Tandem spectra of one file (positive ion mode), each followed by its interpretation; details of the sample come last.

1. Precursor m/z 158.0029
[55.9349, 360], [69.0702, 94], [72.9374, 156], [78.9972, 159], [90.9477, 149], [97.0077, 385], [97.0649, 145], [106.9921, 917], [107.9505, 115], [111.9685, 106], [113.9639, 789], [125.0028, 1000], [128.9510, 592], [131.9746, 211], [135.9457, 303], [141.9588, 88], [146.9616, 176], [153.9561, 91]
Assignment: Likely iron adduct ion: FeC5H10O2+. Elutes at 2.1 min.

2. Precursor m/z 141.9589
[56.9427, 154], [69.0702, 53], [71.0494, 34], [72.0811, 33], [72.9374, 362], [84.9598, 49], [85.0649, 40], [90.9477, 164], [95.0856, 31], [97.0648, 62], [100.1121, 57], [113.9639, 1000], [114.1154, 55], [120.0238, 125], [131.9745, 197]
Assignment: Reads as inorganic or metal-containing ion. Elutes at 2.1 min.

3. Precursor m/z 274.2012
[74.0968, 203] "C4H12N+", [83.0494, 108] "C5H7O+", [86.0966, 146] "C5H12N+", [95.0492, 257] "C6H7O+", [99.0441, 311] "C5H7O2+", [102.0551, 292] "C4H8NO2+", [109.0650, 177] "C7H9O+", [111.0804, 100] "C7H11O+", [116.0344, 1000] "C4H6NO3+", [117.9877, 130], [144.0811, 467] "C10H10N+", [153.0915, 369], [162.0397, 616], [181.0863, 120], [188.0710, 146], [193.1228, 112] "C12H17O2+ loss of C2H11NO2", [211.1334, 274] "C12H19O3+ loss of C2H9NO", [223.0967, 136]
Assignment: Ion formula probably C14H28NO4+. Elutes at 2.1 min.

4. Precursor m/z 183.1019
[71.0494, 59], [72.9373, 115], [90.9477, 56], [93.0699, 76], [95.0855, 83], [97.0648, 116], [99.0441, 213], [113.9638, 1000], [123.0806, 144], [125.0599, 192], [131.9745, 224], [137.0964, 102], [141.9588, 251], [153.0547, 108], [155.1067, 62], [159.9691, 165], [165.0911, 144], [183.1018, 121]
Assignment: Ion C10H15O3+, likely [M+H]+ of C10H14O3; structure open. Much of the strong signal is not assigned to this ion. Elutes at 2.3 min.

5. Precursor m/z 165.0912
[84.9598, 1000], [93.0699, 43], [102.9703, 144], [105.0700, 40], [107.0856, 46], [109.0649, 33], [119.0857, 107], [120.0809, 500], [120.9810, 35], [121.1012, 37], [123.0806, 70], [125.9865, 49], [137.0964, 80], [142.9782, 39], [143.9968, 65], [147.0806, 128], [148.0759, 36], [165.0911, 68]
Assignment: Losses from the precursor: H2O to 147.0806, CH2O2 to 119.0857. Small ions: 137.0964 C9H13O+, 123.0806 C8H11O+, 120.0809 C8H10N+, 119.0857 C9H11+. Elutes at 2.2 min.

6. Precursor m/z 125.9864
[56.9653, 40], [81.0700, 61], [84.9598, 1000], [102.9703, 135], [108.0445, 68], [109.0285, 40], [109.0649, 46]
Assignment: Likely calcium adduct ion: CaC3H4NO2+. Elutes at 2.2 min.

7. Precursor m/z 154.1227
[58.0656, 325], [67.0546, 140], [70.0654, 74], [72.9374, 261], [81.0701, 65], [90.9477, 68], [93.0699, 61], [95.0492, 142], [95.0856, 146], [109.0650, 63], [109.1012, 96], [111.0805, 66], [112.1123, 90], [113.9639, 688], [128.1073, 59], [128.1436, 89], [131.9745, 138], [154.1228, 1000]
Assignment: Ion formula probably C9H16NO+. Elutes at 2.0 min.

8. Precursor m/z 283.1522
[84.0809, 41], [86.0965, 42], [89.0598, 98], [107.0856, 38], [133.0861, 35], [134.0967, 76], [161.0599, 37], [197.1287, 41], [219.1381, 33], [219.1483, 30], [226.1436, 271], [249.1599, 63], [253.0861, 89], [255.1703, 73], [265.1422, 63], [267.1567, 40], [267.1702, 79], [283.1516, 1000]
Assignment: Losses from the precursor: H2O to 265.1422. Small ions: 134.0967 C9H12N+, 133.0861 C6H13O3+, 107.0856 C8H11+, 89.0598 C4H9O2+, 86.0965 C5H12N+, 84.0809 C5H10N+. Elutes at 2.1 min.

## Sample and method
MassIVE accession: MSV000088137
